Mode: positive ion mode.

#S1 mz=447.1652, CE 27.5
strong (>30%): 103.0548 [C8H7+] 131.0495 [C9H7O+]
medium (5-30%): 137.0600 [C8H9O2+] 161.0601 [C10H9O2+] 165.0550 [C9H9O3+] 203.0706 [C12H11O3+]
weak (<5%): 149.0599 [C9H9O2+] 185.0602 [C12H9O2+] 233.0814 [C13H13O4+] 245.0812 [C14H13O4+]
Identity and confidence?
Ion C23H27O9+, likely [M+H]+ of C23H26O9; structure open.

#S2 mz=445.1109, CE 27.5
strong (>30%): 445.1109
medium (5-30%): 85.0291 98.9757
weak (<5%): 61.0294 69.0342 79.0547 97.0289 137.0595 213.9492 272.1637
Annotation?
Low-mass fragments fit 97.0289 C5H5O2+, 85.0291 C4H5O2+, 79.0547 C6H7+, 69.0342 C4H5O+.

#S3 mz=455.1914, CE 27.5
strong (>30%): 105.0703 [C8H9+] 207.1382 [C13H19O2+]
medium (5-30%): 69.0343 [C4H5O+] 85.0291 [C4H5O2+] 119.0859 [C9H11+] 127.0392 [C6H7O3+] 147.1168 [C11H15+] 163.1119 [C11H15O+] 177.1277 [C12H17O+] 189.1277 [C13H17O+]
What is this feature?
Best ion formula, uncertain: C22H31O10+.

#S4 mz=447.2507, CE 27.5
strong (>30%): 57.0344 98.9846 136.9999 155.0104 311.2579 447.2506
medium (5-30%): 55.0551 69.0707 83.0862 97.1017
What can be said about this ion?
Low-mass fragments fit 97.1017 C7H13+, 83.0862 C6H11+. Candidate ion formulas, none certain: C22H40O7P+ (score 0.37, explains 66%).

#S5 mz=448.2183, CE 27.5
strong (>30%): 86.0971 [C5H12N+] 132.1021 [C6H14NO2+]
medium (5-30%): 85.0291 [C4H5O2+] 98.9760 137.0598 [C8H9O2+]
weak (<5%): 56.9657 69.0343 97.0289 109.0653 [C7H9O+] 158.9966
Annotation?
Best ion formula, uncertain: C20H34NO10+.

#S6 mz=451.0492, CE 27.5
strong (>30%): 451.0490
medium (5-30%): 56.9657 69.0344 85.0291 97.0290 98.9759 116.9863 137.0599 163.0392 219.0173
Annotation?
Low-mass fragments fit 97.0290 C5H5O2+, 85.0291 C4H5O2+.

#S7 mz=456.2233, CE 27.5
strong (>30%): 173.1327 [C13H17+]
medium (5-30%): 131.0858 [C10H11+] 143.0857 [C11H11+] 158.1092 [C12H14+•]
weak (<5%): 105.0703 119.0858 [C9H11+] 133.1016 145.1015 [C11H13+]
What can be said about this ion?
Best ion formula, uncertain: C22H34NO9+.

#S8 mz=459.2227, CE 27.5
strong (>30%): 211.1693 [C13H23O2+]
medium (5-30%): 85.0291 [C4H5O2+] 95.0861 [C7H11+] 109.1016 [C8H13+] 119.0858 [C9H11+] 133.1013 [C10H13+] 135.1169 [C10H15+] 137.0961 [C9H13O+] 175.1483 [C13H19+] 193.1594 [C13H21O+]
What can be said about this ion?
[M+H]+ of C22H34O10; a weak lead is CC1=CC(=O)CC(C)(C)C1CCC(C)OC1OC(COC(=O)CC(=O)O)C(O)C(O)C1O or something close to it. Likely class: Fatty Acyls.
Chance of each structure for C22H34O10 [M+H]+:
- CC1=CC(=O)CC(C)(C)C1CCC(C)OC1OC(COC(=O)CC(=O)O)C(O)C(O)C1O: 0.67
- other: 0.33

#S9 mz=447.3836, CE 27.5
strong (>30%): 55.0552 [C4H7+] 57.0708 [C4H9+] 69.0707 [C5H9+] 71.0864 [C5H11+] 83.0862 [C6H11+] 97.1018 [C7H13+] 111.1173 [C8H15+] 149.0235 165.0913 [C10H13O2+] 447.3841 [precursor]
Best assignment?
Ion C29H51O3+, likely [M+H]+ of C29H50O3; structure open. Likely class: Prenol lipids.
Chance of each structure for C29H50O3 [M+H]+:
- Tocopherylquinone, CC1=C(C)C(=O)C(CCC(C)(O)CCCC(C)CCCC(C)CCCC(C)C)=C(C)C1=O: 0.30
- Cc1c(O)c(C)c2c(c1CO)OC(C)(CCCC(C)CCCC(C)CCCC(C)C)CC2: 0.16
- CC1=C(C)C2(O)OC(C)(CCCC(C)CCCC(C)CCCC(C)C)CCC2=C(C)C1=O: 0.10
- CC1=C(C)C2=C(CCC(C)(CCCC(C)CCCC(C)CCCC(C)C)O2)C(C)(O)C1=O: 0.07
- Cc1c(C)c2c(c(C)c1OO)CCC(C)(CCCC(C)CCCC(C)CCCC(C)C)O2: 0.06
- other: 0.31

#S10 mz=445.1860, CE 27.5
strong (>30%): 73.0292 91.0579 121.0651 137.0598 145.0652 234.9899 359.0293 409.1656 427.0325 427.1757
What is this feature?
Losses from the precursor: H2O to 427.1757, 2 H2O to 409.1656. Candidate ion formulas, none certain: C24H29O8+ (score 0.92, explains 58%). Top candidate: [M+H]+ of C24H28O8. Under C24H29O8+: fragment formulas: 427.1757 C24H27O7+, 409.1656 C24H25O6+, 145.0652 C10H9O+, 137.0598 C8H9O2+, 121.0651 C8H9O+, 73.0292 C3H5O2+.

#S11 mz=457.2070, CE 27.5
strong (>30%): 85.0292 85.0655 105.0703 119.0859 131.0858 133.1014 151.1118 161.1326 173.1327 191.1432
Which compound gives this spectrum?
Losses from the precursor: C12H20O10 to 133.1014. Low-mass fragments fit 173.1327 C13H17+, 161.1326 C12H17+, 151.1118 C10H15O+, 133.1014 C10H13+, 131.0858 C10H11+, 119.0859 C9H11+, 105.0703 C8H9+, 85.0655 C5H9O+.

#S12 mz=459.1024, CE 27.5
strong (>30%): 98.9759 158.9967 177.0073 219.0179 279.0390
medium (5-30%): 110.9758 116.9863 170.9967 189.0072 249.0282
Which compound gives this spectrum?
Losses from the precursor: C6H12O6 to 279.0390.

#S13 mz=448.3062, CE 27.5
strong (>30%): 175.0393 [C10H7O3+] 219.0655 [C12H11O4+] 256.2637 [C16H34NO+ loss of C10H8O4] 448.3064 [precursor]
medium (5-30%): 57.0708 [C4H9+] 70.0660 [C4H8N+] 88.0764 [C4H10NO+] 102.0919 [C5H12NO+] 147.0442 [C9H7O2+] 180.0420 [C9H8O4+•]
Best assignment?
Best ion formula, uncertain: C26H42NO5+.

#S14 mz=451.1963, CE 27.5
strong (>30%): 131.0493 [C9H7O+]
medium (5-30%): 97.0653 [C6H9O+] 103.0547 [C8H7+] 149.0598 [C9H9O2+] 259.0965 [C15H15O4+ loss of C8H16O5] 293.1018 [C15H17O6+ loss of C8H14O3]
weak (<5%): 81.0343 [C5H5O+] 97.0290 [C5H5O2+] 163.0391 [C9H7O3+] 215.0702 [C13H11O3+]
Best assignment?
Best ion formula, uncertain: C23H31O9+.

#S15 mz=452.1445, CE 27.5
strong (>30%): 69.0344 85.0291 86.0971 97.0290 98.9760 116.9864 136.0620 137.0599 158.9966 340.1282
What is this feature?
Low-mass fragments fit 136.0620 C5H6N5+, 97.0290 C5H5O2+, 86.0971 C5H12N+, 85.0291 C4H5O2+. Often a marker: 136.0620 (protonated adenine), 86.0971 (leucine or isoleucine immonium); isomers are possible.

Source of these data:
Study organism: Forsythia viridissima
Acquired on: Q Exactive
Data set: Reference metabolome of Forsythia viridissima, several tissues, redundant spectra removed
